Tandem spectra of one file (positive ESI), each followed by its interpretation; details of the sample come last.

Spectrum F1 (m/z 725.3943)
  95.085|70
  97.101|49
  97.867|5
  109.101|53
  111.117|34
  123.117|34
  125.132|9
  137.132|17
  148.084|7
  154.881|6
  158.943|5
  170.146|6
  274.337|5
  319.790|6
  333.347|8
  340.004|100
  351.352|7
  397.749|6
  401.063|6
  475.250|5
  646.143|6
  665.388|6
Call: Fragments with one fitting formula: 137.132 C10H17+, 125.132 C9H17+, 123.117 C9H15+, 111.117 C8H15+, 109.101 C8H13+, 97.101 C7H13+, 95.085 C7H11+. Eluted at 62.2 min.

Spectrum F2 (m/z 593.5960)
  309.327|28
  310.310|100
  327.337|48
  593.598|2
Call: [M+H]+ of C38H76N2O2; probably CCCCCCCCCCCCCCCCCC(=O)NCCNC(=O)CCCCCCCCCCCCCCCCC or a near isomer. Likely class: Fatty Acyls. Confidence 0.75. Eluted at 62.5 min.
Peaks:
- m/z 593.598 precursor
- m/z 327.337 C20H43N2O+
- m/z 310.310 C20H40NO+
- m/z 309.327 C20H41N2+
Chance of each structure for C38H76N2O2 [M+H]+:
- CCCCCCCCCCCCCCCCCC(=O)NCCNC(=O)CCCCCCCCCCCCCCCCC (75%)
- something else (25%)

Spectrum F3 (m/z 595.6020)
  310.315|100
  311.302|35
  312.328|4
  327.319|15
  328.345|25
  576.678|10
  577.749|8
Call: Ion formula probably C38H77N2O2+. The selected precursor is its M+2 isotope peak. Eluted at 62.7 min.

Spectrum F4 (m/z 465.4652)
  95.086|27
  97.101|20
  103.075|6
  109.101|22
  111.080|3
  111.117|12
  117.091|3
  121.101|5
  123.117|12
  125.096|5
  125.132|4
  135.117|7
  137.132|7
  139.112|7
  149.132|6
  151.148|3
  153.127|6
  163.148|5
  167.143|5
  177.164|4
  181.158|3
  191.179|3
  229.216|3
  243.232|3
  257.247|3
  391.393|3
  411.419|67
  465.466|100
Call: Ranked ion formulas (unconfirmed): C31H61O2+, score 0.88. If C31H61O2+: fragments: 411.419 C27H55O2+, 391.393 C27H51O+, 243.232 C15H31O2+, 229.216 C14H29O2+, 191.179 C14H23+, 181.158 C12H21O+, 177.164 C13H21+, 167.143 C11H19O+, 163.148 C12H19+, 153.127 C10H17O+, 151.148 C11H19+, 149.132 C11H17+, 139.112 C9H15O+, 137.132 C10H17+, 135.117 C10H15+, 125.132 C9H17+, 125.096 C8H13O+, 123.117 C9H15+, 121.101 C9H13+, 117.091 C6H13O2+, 111.117 C8H15+, 111.080 C7H11O+, 109.101 C8H13+, 103.075 C5H11O2+, 97.101 C7H13+, 95.086 C7H11+. Eluted at 62.5 min.

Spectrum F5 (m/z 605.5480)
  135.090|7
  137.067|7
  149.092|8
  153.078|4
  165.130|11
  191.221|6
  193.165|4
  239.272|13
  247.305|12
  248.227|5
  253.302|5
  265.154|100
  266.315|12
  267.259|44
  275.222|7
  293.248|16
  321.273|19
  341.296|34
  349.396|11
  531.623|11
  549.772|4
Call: The ion is C39H73O4+. This scan alone may not settle the call. Eluted at 63.4 min.

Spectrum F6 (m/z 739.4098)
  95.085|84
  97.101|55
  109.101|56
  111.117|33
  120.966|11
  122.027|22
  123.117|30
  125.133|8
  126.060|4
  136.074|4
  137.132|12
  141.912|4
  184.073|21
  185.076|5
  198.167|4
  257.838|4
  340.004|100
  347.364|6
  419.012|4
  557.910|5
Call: Fragments with one fitting formula: 137.132 C10H17+, 125.133 C9H17+, 123.117 C9H15+, 111.117 C8H15+, 109.101 C8H13+, 97.101 C7H13+, 95.085 C7H11+. Eluted at 63.2 min.

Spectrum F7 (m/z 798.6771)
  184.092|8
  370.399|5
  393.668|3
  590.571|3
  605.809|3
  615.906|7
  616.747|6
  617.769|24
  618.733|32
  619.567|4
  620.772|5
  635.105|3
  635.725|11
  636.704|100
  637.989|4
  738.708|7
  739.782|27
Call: The ion is C47H92NO8+. This scan alone may not settle the call. Eluted at 62.6 min.

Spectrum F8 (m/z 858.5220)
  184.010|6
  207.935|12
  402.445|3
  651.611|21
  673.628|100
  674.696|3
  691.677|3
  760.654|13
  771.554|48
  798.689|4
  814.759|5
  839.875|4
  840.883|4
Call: The ion is C46H78NNaO10P+. This scan alone may not settle the call. Much of the strong signal is not assigned to this ion. Eluted at 62.1 min.

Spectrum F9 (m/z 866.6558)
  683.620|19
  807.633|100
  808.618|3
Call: Ion formula probably C48H94NNaO8P+. This scan alone may not settle the call. Eluted at 63.0 min.

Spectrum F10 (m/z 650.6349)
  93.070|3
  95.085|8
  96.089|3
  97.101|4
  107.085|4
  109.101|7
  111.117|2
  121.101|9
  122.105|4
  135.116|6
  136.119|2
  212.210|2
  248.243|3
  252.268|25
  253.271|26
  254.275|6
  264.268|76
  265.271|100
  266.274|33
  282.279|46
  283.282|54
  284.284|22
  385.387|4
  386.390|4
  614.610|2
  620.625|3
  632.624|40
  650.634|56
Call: Ion formula probably C42H82NO3+. The selected precursor is its M+2 isotope peak. Eluted at 62.8 min.

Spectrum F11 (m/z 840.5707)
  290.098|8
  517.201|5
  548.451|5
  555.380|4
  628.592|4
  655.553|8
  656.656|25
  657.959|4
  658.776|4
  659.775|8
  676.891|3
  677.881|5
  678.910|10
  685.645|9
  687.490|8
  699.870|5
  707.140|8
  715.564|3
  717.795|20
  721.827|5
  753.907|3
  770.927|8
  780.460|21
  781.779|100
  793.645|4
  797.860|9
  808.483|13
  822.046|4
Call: Ion formula probably C46H83NO10P+. Eluted at 63.0 min.

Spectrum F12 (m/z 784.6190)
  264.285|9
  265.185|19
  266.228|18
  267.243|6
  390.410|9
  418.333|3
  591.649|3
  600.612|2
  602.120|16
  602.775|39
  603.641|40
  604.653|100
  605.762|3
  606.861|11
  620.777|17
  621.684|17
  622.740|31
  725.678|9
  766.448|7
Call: Tentatively the lipid PE 40:1 (C45H88NO8P, [M+H-H2O]+). Much of the strong signal is not assigned to this ion. Eluted at 62.3 min.

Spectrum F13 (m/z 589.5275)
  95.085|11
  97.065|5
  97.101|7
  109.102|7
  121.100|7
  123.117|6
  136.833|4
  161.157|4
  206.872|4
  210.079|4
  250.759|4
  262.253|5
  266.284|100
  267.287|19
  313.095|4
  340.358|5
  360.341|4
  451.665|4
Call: Ranked ion formulas (unconfirmed): C37H69N2O3+, score 0.76. If right, neutral C37H68N2O3, [M+H]+. If C37H69N2O3+: main product ions: 340.358 C22H46NO+, 266.284 C18H36N+, 262.253 C18H32N+, 123.117 C9H15+, 121.100 C9H13+, 109.102 C8H13+, 97.101 C7H13+, 97.065 C6H9O+, 95.085 C7H11+. Eluted at 62.0 min.

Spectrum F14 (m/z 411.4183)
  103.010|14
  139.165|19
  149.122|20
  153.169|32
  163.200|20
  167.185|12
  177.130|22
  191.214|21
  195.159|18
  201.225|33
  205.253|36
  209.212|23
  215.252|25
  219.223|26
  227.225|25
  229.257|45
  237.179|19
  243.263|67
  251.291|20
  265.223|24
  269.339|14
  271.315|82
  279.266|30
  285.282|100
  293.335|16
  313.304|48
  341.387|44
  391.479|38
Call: Ion formula probably C27H55O2+. This scan alone may not settle the call. Much of the strong signal is not assigned to this ion. Eluted at 62.5 min.

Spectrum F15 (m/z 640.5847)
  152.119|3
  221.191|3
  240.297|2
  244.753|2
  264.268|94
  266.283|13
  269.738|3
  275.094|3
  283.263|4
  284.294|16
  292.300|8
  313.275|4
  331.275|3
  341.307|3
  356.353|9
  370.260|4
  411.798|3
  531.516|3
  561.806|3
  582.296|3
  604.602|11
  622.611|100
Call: Ion formula probably C39H78NO5+. Likely class: Sphingolipids. Confidence 0.81. Eluted at 63.3 min.
Peaks:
- m/z 356.353 C22H46NO2+
- m/z 292.300 C20H38N+
- m/z 284.294 C18H38NO+
- m/z 283.263 C18H35O2+
- m/z 266.283 C18H36N+
- m/z 264.268 C18H34N+

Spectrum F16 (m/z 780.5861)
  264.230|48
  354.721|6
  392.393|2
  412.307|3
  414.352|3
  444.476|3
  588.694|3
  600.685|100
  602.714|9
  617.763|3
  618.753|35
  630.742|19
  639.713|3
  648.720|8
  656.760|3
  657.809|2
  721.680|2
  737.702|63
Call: Ion formula probably C45H83NO7P+. Much of the strong signal is not assigned to this ion. Eluted at 63.0 min.

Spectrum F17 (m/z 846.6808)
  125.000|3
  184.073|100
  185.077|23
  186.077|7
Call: Tentatively the lipid PC 40:1 (C48H94NO8P, [M+H]+). The selected precursor is its M+2 isotope peak. Confidence 0.58. Eluted at 63.2 min.

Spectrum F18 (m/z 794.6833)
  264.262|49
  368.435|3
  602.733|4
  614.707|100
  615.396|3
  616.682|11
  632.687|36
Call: The ion is C48H92NO7+. This scan alone may not settle the call. Much of the strong signal is not assigned to this ion. Eluted at 63.2 min.

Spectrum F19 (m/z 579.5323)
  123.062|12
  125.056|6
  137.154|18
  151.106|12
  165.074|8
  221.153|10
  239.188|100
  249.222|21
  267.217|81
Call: The ion is C37H71O4+. This scan alone may not settle the call. Eluted at 63.2 min.

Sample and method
Species: Mus musculus
Instrument: LTQ Orbitrap Velos
Run details: time: 2 days; method: LC-MS/MS lipidomics, positive mode, C18 150 mm; strain: C57BL/6J; material: brain cortex; extract: MPLEx chloroform/methanol, lipid phase; treatment: West Nile virus E218A mutant
Project: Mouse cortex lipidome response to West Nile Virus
